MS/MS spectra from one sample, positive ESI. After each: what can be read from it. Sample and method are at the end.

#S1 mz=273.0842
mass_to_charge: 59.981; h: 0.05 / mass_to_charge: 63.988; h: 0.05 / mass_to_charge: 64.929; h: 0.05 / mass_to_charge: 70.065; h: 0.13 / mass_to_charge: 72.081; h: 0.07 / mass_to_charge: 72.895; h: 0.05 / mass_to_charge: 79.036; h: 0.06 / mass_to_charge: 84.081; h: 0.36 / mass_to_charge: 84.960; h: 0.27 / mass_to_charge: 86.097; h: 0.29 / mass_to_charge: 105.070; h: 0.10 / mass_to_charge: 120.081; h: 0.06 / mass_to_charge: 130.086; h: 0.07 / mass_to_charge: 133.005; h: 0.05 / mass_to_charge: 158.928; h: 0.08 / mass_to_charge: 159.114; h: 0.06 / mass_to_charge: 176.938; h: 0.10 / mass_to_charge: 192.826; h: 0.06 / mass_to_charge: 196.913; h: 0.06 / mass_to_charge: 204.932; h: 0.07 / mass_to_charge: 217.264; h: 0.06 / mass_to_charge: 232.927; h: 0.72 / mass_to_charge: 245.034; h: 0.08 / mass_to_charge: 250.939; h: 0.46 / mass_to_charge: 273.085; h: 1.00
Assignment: Reads as inorganic or metal-containing ion. This scan alone may not settle the call. Elutes at 1.4 min.

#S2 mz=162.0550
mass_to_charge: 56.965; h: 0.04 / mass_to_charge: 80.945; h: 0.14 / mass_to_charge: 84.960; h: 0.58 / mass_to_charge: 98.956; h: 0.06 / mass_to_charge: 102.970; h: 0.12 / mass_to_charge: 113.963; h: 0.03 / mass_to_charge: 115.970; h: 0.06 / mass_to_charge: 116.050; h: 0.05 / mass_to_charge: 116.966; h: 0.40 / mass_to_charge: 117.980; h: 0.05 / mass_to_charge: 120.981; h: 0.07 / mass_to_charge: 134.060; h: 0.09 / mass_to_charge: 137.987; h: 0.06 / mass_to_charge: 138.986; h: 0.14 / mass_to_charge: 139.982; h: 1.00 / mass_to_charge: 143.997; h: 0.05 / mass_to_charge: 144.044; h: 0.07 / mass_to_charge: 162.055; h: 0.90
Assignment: Composition C9H8NO2+; not identified further. May be an in-source fragment. Much of the strong signal is not assigned to this ion. Elutes at 1.4 min.

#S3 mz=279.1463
mass_to_charge: 84.081; h: 0.07; assignment: C5H10N+ / mass_to_charge: 86.096; h: 0.09; assignment: C5H12N+ / mass_to_charge: 102.037; h: 0.07 / mass_to_charge: 114.066; h: 1.00; assignment: C4H8N3O+ / mass_to_charge: 131.064; h: 0.05 / mass_to_charge: 132.048; h: 0.04 / mass_to_charge: 149.074; h: 0.26 / mass_to_charge: 163.123; h: 0.02 / mass_to_charge: 166.086; h: 0.06; assignment: C9H12NO2+ / mass_to_charge: 204.045; h: 0.03 / mass_to_charge: 261.127; h: 0.08 / mass_to_charge: 279.146; h: 0.11; assignment: C13H19N4O3+ (precursor)
Assignment: Ion formula probably C13H19N4O3+. Elutes at 1.5 min.

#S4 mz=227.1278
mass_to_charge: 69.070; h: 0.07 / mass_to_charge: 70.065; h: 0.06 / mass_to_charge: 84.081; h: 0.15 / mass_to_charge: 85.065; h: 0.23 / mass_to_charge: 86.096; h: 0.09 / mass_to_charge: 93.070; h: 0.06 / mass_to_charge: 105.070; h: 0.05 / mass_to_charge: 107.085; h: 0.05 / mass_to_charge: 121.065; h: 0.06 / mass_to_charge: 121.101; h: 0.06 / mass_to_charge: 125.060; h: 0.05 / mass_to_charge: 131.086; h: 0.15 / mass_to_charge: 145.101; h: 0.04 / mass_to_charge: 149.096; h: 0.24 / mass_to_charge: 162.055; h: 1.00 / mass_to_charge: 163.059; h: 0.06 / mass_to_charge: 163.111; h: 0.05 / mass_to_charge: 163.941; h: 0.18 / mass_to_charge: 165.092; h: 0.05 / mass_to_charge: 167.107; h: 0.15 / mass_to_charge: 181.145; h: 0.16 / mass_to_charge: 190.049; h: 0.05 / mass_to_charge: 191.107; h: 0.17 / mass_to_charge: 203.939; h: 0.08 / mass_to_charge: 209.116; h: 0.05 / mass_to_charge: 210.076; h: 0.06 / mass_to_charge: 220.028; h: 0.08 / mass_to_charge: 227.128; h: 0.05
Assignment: Precursor loses 2 H2O to 191.107, C2H4O2 to 167.107. By mass alone: 149.096 C10H13O+, 125.060 C7H9O2+, 121.101 C9H13+, 121.065 C8H9O+, 107.085 C8H11+, 105.070 C8H9+, 93.070 C7H9+, 86.096 C5H12N+, 85.065 C5H9O+, 84.081 C5H10N+, 70.065 C4H8N+, 69.070 C5H9+. Often a marker: 84.081 (lysine or pipecolate immonium); isomers are possible. Elutes at 1.5 min.

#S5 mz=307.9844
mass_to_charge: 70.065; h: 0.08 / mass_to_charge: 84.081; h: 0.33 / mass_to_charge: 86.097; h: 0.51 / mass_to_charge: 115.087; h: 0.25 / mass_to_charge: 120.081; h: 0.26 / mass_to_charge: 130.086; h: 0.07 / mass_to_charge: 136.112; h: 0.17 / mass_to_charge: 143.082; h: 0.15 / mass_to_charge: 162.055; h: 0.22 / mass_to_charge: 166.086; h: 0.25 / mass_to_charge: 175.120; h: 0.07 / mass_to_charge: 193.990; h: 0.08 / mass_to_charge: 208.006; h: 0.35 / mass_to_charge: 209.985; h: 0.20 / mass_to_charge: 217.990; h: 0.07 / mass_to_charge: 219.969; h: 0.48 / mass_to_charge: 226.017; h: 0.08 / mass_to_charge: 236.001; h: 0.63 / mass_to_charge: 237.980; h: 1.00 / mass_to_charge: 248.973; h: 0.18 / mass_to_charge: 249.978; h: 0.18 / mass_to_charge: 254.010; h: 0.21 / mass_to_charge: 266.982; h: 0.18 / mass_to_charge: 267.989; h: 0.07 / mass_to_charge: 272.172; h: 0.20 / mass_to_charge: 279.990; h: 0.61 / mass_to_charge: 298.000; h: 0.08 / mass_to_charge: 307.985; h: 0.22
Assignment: Likely iron adduct ion: FeC11H10NO6+. Elutes at 1.5 min.

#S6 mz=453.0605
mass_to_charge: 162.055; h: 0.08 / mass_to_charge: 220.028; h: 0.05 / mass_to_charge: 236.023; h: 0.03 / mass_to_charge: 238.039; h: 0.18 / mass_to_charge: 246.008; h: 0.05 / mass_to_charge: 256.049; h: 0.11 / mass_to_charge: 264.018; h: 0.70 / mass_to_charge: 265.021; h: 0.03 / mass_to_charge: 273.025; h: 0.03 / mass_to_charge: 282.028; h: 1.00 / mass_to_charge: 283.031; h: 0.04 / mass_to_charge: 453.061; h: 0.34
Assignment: Ranked ion formulas (unconfirmed): C18H17N2O10S+ (100% of fragment height). If right, neutral C18H16N2O10S, [M+H]+. Assuming C18H17N2O10S+: main product ions: 282.028 C8H12NO8S+, 264.018 C8H10NO7S+, 246.008 C8H8NO6S+, 220.028 C7H10NO5S+, 162.055 C9H8NO2+. Elutes at 1.5 min.

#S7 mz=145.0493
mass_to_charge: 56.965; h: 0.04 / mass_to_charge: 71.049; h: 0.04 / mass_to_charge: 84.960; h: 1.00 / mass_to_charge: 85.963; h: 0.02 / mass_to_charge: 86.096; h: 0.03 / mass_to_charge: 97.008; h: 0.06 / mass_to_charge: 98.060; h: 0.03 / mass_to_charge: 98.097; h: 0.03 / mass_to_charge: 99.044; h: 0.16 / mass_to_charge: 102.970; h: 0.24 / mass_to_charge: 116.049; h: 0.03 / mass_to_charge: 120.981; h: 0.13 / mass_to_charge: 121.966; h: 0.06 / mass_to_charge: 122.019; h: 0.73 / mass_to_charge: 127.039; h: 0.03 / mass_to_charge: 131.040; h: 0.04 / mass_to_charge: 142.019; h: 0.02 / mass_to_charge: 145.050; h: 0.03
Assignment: Ion formula probably C6H9O4+. This scan alone may not settle the call. Much of the strong signal is not assigned to this ion. Elutes at 1.5 min.

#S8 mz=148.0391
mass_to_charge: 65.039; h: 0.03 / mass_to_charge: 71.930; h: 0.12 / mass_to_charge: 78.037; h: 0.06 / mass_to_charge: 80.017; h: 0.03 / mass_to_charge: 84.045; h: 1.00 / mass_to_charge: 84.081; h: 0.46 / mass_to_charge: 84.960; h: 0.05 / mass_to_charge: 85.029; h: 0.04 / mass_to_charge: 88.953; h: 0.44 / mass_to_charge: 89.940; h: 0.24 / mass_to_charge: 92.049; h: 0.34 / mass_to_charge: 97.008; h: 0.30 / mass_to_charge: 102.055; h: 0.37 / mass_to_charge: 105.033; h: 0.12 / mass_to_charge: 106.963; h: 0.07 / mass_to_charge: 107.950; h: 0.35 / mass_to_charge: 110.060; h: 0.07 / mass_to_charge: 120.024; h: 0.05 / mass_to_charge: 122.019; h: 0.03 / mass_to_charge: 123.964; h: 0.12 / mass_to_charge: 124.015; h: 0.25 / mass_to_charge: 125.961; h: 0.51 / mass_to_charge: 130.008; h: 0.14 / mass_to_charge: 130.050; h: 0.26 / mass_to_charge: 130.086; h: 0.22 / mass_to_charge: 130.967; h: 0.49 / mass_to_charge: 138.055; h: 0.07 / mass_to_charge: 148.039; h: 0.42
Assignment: Ion formula probably C8H6NO2+. This scan alone may not settle the call. Much of the strong signal is not assigned to this ion. Elutes at 1.5 min.
